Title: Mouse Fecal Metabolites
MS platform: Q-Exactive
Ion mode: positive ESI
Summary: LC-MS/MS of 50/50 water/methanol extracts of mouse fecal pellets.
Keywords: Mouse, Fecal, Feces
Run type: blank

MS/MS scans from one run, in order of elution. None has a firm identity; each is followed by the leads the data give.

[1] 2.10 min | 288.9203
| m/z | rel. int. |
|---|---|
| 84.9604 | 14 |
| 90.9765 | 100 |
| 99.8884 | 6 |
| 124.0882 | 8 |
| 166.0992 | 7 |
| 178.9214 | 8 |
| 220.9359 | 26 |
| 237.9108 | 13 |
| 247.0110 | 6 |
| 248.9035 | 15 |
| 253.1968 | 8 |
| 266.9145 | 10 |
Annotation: Likely inorganic or metal-containing ion. (p = 0.80)

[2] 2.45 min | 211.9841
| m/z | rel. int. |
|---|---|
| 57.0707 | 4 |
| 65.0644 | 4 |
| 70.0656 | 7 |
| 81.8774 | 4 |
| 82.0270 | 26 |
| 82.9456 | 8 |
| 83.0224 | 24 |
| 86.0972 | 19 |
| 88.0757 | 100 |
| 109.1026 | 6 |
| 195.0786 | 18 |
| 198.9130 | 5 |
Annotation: Unassigned.

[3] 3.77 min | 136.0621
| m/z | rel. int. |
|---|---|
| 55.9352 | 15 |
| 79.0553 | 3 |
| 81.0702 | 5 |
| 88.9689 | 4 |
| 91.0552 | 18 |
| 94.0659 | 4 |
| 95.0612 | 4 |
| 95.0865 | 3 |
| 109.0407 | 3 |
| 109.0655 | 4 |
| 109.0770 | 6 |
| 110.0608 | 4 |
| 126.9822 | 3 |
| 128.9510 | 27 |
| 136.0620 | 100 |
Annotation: Tentative composition C5H6N5+.
